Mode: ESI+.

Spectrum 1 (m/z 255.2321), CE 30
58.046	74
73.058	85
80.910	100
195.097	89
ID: Tentative composition C16H31O2+. Some main peaks are unassigned, so the spectrum may be mixed. The spectrum may be mixed. tR 5.0 min.

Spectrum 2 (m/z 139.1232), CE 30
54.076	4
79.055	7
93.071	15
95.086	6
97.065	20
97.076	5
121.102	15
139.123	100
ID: Tentative composition C8H15N2+. The spectrum may be mixed. tR 5.0 min.

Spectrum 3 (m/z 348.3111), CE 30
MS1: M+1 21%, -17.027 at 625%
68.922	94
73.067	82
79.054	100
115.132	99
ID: Composition C19H42NO4+; not identified further. Another ion of the same compound would help confirm this. Some main peaks are unassigned, so the spectrum may be mixed. tR 4.9 min.

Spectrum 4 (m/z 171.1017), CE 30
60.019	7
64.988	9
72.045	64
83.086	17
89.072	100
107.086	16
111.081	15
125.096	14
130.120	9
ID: Composition C9H15O3+; not identified further. Another ion of the same compound would help confirm this. The spectrum may be mixed. tR 4.9 min.

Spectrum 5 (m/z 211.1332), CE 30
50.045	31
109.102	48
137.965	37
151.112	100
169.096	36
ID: Tentative composition C12H19O3+. The spectrum may be mixed. tR 5.0 min.

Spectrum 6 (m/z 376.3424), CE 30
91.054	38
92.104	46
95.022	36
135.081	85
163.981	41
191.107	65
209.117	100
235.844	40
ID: Composition C21H46NO4+; not identified further. Some main peaks are unassigned, so the spectrum may be mixed. The spectrum may be mixed. tR 4.9 min.

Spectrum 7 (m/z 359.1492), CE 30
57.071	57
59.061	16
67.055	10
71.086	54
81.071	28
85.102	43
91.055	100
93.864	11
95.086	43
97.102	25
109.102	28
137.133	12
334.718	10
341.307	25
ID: Tentative composition C20H23O6+. Another ion of the same compound would help confirm this. Estimated probability 0.80. The spectrum may be mixed. tR 4.9 min.
Assigned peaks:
  57.071: C4H9+
  67.055: C5H7+
  71.086: C5H11+
  81.071: C6H9+
  85.102: C6H13+
  91.055: C7H7+
  95.086: C7H11+
  97.102: C7H13+
  109.102: C8H13+
  137.133: C10H17+

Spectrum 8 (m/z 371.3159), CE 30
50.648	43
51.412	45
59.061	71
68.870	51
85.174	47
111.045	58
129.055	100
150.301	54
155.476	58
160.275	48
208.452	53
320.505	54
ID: Tentative composition C22H43O4+. Some main peaks are unassigned, so the spectrum may be mixed. The spectrum may be mixed. tR 4.9 min.

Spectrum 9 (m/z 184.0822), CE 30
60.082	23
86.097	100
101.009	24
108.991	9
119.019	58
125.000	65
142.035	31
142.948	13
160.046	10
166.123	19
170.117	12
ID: Neutral losses: C3H6 to 142.035. The spectrum may be mixed. tR 5.0 min.

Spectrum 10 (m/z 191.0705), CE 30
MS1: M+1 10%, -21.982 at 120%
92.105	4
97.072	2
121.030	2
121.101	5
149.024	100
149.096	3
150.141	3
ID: Composition C11H11O3+; not identified further. A better scan would help confirm this. Estimated probability 0.94. tR 4.9 min.
Assigned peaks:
  149.024: C8H5O3+ (loss of C3H6)
Chance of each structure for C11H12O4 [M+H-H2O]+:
  2-propoxycarbonylbenzoic acid, CCCOC(=O)c1ccccc1C(=O)O: 0.19
  something else: 0.81

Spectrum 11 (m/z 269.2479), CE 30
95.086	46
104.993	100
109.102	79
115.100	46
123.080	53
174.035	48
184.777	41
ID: Composition C17H33O2+; not identified further. A better scan would help confirm this. Some main peaks are unassigned, so the spectrum may be mixed. The spectrum may be mixed. tR 5.0 min.

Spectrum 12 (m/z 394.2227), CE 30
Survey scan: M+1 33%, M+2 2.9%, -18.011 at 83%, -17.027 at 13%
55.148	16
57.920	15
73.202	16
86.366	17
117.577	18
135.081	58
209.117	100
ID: Composition C21H32NO6+; not identified further. A better scan would help confirm this. tR 4.9 min.

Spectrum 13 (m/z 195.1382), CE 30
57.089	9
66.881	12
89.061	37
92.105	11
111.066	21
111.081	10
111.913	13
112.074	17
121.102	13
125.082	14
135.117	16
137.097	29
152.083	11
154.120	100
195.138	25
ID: Tentative composition C12H19O2+. Some main peaks are unassigned, so the spectrum may be mixed. The spectrum may be mixed. tR 4.9 min.

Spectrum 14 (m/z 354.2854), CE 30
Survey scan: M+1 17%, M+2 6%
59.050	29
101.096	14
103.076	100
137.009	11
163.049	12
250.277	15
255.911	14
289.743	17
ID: Ion C17H40NO6+, likely [M+NH4]+ of C17H36O6; structure open. Likely class: Organooxygen compounds. Estimated probability 0.87. tR 5.0 min.
Assigned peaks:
  59.050: C3H7O+
  101.096: C6H13O+
  103.076: C5H11O2+
Chance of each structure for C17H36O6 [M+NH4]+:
  CCCCOCCOCCOCOCCOCCOCCCC: 0.23
  something else: 0.77

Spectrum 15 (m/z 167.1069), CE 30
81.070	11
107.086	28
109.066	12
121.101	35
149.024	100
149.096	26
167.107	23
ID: Composition C10H15O2+; not identified further. Estimated probability 1.00. The spectrum may be mixed. tR 5.0 min.
Assigned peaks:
  81.070: C6H9+ (loss of C4H6O2)
  107.086: C8H11+ (loss of C2H4O2)
  109.066: C7H9O+ (loss of C3H6O)
  121.101: C9H13+ (loss of CH2O2)
  149.096: C10H13O+ (loss of H2O)
  167.107: C10H15O2+ (precursor)

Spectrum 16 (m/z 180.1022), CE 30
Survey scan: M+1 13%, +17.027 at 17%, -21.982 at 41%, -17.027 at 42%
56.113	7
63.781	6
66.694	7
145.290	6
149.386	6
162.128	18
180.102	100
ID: Composition C10H14NO2+; not identified further. A better scan would help confirm this. tR 5.0 min.

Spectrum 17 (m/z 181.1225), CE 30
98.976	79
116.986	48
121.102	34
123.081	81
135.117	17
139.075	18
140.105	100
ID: Ion C11H17O2+, likely [M+H]+ of C11H16O2; structure open. Some main peaks are unassigned, so the spectrum may be mixed. The spectrum may be mixed. tR 5.0 min.

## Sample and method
Organism: Homo sapiens
Acquired on: Thermo Q Exactive Orbitrap
Extract: methanol
Method: positive ion mode, C18 reversed phase
Strain: A375
Material: melanoma cells
This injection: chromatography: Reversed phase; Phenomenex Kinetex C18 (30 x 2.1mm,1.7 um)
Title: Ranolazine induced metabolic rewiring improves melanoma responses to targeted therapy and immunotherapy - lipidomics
